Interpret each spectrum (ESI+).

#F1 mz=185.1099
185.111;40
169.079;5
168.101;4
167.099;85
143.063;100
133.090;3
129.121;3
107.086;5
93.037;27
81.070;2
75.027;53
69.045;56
Neutral losses: H2O to 167.099, C3H6 to 143.063. Fragments with one fitting formula: 69.045 C3H5N2+. Eluted at 11.2 min.

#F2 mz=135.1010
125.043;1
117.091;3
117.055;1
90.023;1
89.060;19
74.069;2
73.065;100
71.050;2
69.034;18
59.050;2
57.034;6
Likely 2-(2-Ethoxyethoxy)ethanol, CCOCCOCCO (C6H14O3, [M+H]+). Likely class: Organooxygen compounds. (p = 0.77). Eluted at 11.3 min.
Fragment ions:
  57.034 = C3H5O+ loss of C3H10O2
  69.034 = C4H5O+ loss of C2H10O2
  73.065 = C4H9O+ from *CCOCC
  89.060 = C4H9O2+ loss of C2H6O
Structure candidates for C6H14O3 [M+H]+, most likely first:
  2-(2-Ethoxyethoxy)ethanol, CCOCCOCCO: 0.77
  not listed: 0.23

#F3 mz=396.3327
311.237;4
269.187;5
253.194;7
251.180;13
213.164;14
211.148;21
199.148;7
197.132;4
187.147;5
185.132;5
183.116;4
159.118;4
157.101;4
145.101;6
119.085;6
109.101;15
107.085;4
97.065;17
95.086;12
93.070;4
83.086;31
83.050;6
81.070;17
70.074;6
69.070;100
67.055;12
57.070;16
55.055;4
Fragments with one fitting formula: 145.101 C11H13+, 119.085 C9H11+, 109.101 C8H13+, 97.065 C6H9O+, 95.086 C7H11+, 83.086 C6H11+, 83.050 C5H7O+, 81.070 C6H9+, 69.070 C5H9+, 67.055 C5H7+, 57.070 C4H9+. Eluted at 11.6 min.

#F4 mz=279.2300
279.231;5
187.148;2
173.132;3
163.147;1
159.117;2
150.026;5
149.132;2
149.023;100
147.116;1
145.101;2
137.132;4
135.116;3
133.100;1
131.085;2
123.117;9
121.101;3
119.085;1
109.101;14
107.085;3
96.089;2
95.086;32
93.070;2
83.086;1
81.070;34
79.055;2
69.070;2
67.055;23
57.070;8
The ion is C18H31O2+. Likely class: Fatty Acyls. (p = 1.00). Eluted at 11.3 min.
Fragment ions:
  57.070 = C4H9+
  67.055 = C5H7+
  81.070 = C6H9+
  95.086 = C7H11+
  109.101 = C8H13+
  123.117 = C9H15+
  279.231 = C18H31O2+ (precursor)

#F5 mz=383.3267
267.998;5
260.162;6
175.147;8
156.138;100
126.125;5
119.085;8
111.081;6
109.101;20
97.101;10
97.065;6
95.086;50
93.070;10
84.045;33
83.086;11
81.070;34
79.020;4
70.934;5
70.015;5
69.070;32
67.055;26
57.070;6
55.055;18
Fragments with one fitting formula: 156.138 C9H18NO+, 119.085 C9H11+, 111.081 C7H11O+, 109.101 C8H13+, 97.101 C7H13+, 97.065 C6H9O+, 95.086 C7H11+, 93.070 C7H9+, 84.045 C4H6NO+, 83.086 C6H11+, 81.070 C6H9+, 69.070 C5H9+, 67.055 C5H7+, 57.070 C4H9+. Possible markers: 84.045 (glutamate or glutamine fragment). Formula candidates: C22H43N2O3+ (score 0.25, explains 83%). Eluted at 11.6 min.

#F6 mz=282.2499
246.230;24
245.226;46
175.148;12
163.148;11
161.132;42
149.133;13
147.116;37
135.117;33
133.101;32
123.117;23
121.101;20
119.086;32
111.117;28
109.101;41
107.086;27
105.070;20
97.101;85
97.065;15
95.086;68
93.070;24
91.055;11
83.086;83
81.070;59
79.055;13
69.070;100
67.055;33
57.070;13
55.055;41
The ion is C18H33O2+. The selected precursor is its M+1 isotope peak. (p = 0.91). Eluted at 11.6 min.

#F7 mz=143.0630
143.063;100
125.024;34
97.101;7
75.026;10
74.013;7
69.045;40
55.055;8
C6H11N2S+; most likely C6H10N2S as [M+H]+. No structure assigned. A better scan would help confirm this. (p = 0.83). Eluted at 11.5 min.
Fragment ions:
  55.055 = C4H7+ loss of C2H4N2S
  69.045 = C3H5N2+ loss of C3H6S
  75.026 = C3H7S+ loss of C3H4N2
  143.063 = C6H11N2S+ (precursor)
Structure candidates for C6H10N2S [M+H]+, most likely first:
  3-imidazol-1-ylpropane-1-thiol, SCCCn1ccnc1: 0.21
  1-imidazol-1-ylpropane-2-thiol, CC(S)Cn1ccnc1: 0.03
  not listed: 0.76

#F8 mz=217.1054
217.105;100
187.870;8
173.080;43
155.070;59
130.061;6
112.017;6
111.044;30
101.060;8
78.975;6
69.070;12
Fragments with one fitting formula: 111.044 C6H7O2+, 101.060 C5H9O2+. Formula candidates: C10H17O5+ (score 0.18, explains 72%). Eluted at 11.3 min.

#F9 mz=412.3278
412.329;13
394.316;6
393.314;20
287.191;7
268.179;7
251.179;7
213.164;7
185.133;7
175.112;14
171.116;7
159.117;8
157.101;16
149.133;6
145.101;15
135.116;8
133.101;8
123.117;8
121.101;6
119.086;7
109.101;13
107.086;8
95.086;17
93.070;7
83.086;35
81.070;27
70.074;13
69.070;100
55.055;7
Tentative composition C28H43O2+. The selected precursor is its M+1 isotope peak. (p = 0.86). Eluted at 11.4 min.

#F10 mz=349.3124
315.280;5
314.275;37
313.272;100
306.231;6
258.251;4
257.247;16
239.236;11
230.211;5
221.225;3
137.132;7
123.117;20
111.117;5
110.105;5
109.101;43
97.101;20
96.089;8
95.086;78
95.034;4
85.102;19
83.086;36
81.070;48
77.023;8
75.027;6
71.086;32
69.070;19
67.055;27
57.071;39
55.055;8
Likely the lipid MG 16:0 (C19H38O4, [M+NH4]+). The selected precursor is its M+1 isotope peak. (p = 0.78). Eluted at 11.3 min.

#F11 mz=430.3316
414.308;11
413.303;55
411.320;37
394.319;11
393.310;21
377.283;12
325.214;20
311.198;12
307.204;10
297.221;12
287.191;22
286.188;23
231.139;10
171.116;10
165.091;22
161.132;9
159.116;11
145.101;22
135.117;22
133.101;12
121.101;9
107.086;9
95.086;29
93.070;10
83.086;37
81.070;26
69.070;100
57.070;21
Fragments with one fitting formula: 171.116 C13H15+, 161.132 C12H17+, 159.116 C12H15+, 145.101 C11H13+, 135.117 C10H15+, 133.101 C10H13+, 121.101 C9H13+, 107.086 C8H11+, 95.086 C7H11+, 93.070 C7H9+, 83.086 C6H11+, 81.070 C6H9+, 69.070 C5H9+, 57.070 C4H9+. Eluted at 11.4 min.

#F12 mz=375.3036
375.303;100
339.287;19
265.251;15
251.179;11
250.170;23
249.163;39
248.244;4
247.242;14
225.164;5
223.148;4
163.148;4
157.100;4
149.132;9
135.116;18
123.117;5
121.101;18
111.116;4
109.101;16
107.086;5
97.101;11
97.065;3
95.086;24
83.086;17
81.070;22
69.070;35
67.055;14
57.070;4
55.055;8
Tentative composition C28H39+. This ion alone may not settle the call. (p = 0.87). Eluted at 11.4 min.
Fragment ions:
  55.055 = C4H7+
  57.070 = C4H9+
  67.055 = C5H7+
  69.070 = C5H9+
  81.070 = C6H9+
  83.086 = C6H11+
  95.086 = C7H11+
  97.101 = C7H13+
  107.086 = C8H11+
  109.101 = C8H13+
  111.116 = C8H15+
  121.101 = C9H13+
  123.117 = C9H15+
  135.116 = C10H15+
  149.132 = C11H17+
  157.100 = C12H13+
  163.148 = C12H19+
  223.148 = C17H19+
  225.164 = C17H21+
  247.242 = C18H31+
  249.163 = C19H21+
  251.179 = C19H23+
  375.303 = C28H39+ (precursor)

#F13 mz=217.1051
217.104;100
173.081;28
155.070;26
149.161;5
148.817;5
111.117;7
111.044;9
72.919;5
Fragments with one fitting formula: 155.070 C8H11O3+, 111.044 C6H7O2+. Eluted at 11.6 min.

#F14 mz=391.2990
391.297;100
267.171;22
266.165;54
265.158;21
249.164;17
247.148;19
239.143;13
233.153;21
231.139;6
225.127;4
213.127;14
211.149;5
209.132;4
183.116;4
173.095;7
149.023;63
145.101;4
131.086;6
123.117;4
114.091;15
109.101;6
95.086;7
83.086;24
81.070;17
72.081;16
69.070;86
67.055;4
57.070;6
Tentative composition C28H39O+. This ion alone may not settle the call. (p = 0.60). Eluted at 11.7 min.
Fragment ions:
  57.070 = C4H9+
  67.055 = C5H7+
  69.070 = C5H9+
  81.070 = C6H9+
  83.086 = C6H11+
  95.086 = C7H11+
  109.101 = C8H13+
  123.117 = C9H15+
  131.086 = C10H11+
  145.101 = C11H13+
  173.095 = C12H13O+
  183.116 = C14H15+
  209.132 = C16H17+
  211.149 = C16H19+
  213.127 = C15H17O+
  225.127 = C16H17O+
  239.143 = C17H19O+
  247.148 = C19H19+
  249.164 = C19H21+
  265.158 = C19H21O+
  266.165 = C19H22O+•
  391.297 = C28H39O+ (precursor)

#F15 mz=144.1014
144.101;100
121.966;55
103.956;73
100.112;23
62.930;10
Tentative composition C7H14NO2+. Eluted at 11.3 min.

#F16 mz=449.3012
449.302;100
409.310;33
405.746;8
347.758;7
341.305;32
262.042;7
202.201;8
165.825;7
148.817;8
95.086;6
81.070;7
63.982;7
The ion is C28H42NaO3+. This ion alone may not settle the call. Eluted at 11.6 min.

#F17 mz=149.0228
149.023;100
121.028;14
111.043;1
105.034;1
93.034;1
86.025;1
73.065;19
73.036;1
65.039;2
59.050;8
The ion is C8H5O3+. Eluted at 11.4 min.

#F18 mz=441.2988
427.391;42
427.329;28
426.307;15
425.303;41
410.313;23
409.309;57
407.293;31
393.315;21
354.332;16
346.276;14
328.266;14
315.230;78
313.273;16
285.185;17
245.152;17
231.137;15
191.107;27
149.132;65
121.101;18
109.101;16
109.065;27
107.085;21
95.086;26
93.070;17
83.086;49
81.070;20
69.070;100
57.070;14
Tentative composition C28H41O4+. (p = 0.59). Eluted at 11.6 min.
Fragment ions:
  57.070 = C4H9+
  69.070 = C5H9+
  81.070 = C6H9+
  83.086 = C6H11+
  93.070 = C7H9+
  95.086 = C7H11+
  107.085 = C8H11+
  109.065 = C7H9O+
  109.101 = C8H13+
  121.101 = C9H13+
  149.132 = C11H17+
  191.107 = C12H15O2+
  231.137 = C15H19O2+
  285.185 = C19H25O2+
  315.230 = C21H31O2+

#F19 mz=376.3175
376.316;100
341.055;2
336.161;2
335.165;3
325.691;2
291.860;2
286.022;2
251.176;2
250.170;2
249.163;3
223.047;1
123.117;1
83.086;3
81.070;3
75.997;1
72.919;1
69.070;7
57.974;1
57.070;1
Tentative composition C22H43NNaO2+. This ion alone may not settle the call. Eluted at 11.6 min.

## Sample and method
The study covers: Bacteria, Fungi
Mass spectrometer: Q Exactive Plus
Study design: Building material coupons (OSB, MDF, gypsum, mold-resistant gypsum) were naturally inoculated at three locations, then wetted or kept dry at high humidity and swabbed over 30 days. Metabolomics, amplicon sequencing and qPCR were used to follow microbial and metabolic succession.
Material: building material coupon swab
Setting: high humidity chamber (94% relative humidity)
Data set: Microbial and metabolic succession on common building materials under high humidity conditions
